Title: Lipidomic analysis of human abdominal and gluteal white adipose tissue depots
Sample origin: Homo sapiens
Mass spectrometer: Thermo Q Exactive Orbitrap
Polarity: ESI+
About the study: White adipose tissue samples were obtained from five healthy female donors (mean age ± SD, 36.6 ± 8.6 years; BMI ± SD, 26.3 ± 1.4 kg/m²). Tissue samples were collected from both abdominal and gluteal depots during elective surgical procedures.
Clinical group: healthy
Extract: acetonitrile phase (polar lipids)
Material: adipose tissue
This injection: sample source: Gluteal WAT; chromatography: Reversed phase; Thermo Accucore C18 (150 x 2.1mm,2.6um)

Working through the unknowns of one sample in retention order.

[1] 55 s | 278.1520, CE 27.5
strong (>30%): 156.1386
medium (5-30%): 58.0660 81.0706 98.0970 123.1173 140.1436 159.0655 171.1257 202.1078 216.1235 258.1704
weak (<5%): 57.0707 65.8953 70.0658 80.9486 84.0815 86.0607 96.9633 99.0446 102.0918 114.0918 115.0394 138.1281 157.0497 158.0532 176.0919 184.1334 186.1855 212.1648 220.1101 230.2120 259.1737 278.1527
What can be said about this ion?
Tentative formulas, best first: C12H25NO4P+, score 0.75. If C12H25NO4P+: fragments: 156.1386 C9H18NO+, 140.1436 C9H18N+, 123.1173 C9H15+, 98.0970 C6H12N+, 81.0706 C6H9+, 58.0660 C3H8N+. The spectrum may be mixed.

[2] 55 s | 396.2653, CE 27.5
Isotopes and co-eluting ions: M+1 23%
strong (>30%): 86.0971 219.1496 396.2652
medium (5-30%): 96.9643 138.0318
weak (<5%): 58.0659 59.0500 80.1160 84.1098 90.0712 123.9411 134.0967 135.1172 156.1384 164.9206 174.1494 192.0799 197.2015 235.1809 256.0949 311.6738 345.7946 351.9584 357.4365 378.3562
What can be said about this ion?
Tentatively bis[2-(2,6-dimethylanilino)-2-oxoethyl]-diethylazanium, CC[N+](CC)(CC(=O)Nc1c(C)cccc1C)CC(=O)Nc1c(C)cccc1C (C24H34N3O2, [M]+). Confidence 0.61.
Ranked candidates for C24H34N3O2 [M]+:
- 0.61 bis[2-(2,6-dimethylanilino)-2-oxoethyl]-diethylazanium, CC[N+](CC)(CC(=O)Nc1c(C)cccc1C)CC(=O)Nc1c(C)cccc1C
- 0.39 none of these
Fragment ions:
- 86.0971 C5H12N+
- 134.0967 C9H12N+
- 174.1494 C9H20NO2+
- 219.1496 C13H19N2O+
- 396.2652 C24H34N3O2+ (precursor)

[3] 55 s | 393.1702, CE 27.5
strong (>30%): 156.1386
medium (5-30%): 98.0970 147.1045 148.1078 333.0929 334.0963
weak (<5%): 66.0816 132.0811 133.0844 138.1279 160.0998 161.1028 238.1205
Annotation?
Fragments with one fitting formula: 156.1386 C9H18NO+, 98.0970 C6H12N+. The spectrum may be mixed.

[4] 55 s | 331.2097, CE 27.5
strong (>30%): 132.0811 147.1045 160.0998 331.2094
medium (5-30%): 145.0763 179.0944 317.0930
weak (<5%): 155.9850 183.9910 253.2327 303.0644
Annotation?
Ion formula C15H32NaO6+; adduct and structure open. This ion alone may not settle the call. Much of the strong signal is not assigned to this ion. The spectrum may be mixed.

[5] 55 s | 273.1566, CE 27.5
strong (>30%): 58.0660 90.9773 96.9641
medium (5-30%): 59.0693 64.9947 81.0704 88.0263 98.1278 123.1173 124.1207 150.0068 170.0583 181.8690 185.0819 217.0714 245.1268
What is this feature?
Fragments with one fitting formula: 123.1173 C9H15+, 81.0704 C6H9+. The spectrum may be mixed.

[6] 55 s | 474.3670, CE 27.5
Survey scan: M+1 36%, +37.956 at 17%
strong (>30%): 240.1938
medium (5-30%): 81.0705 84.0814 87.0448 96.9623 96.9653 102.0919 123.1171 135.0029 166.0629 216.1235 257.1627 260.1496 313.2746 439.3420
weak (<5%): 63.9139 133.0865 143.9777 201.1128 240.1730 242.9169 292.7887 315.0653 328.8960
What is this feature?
Fragments with one fitting formula: 123.1171 C9H15+, 102.0919 C5H12NO+, 87.0448 C4H7O2+, 84.0814 C5H10N+, 81.0705 C6H9+.

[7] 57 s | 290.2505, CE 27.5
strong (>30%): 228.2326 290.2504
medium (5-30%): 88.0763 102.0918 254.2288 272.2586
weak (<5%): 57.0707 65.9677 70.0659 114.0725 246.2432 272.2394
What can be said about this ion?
Best ion formula, uncertain: C16H34NO3+. The selected precursor is its M+2 isotope peak. Confidence 0.61. The spectrum may be mixed.

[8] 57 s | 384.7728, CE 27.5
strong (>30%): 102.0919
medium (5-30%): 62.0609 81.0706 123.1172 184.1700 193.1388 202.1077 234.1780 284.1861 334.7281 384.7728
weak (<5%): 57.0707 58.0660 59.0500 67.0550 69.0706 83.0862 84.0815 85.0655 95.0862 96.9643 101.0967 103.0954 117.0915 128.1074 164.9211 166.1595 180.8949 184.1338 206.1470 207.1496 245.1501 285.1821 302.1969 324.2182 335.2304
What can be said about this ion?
Likely multiply charged ion. This ion alone may not settle the call. Confidence 0.90.
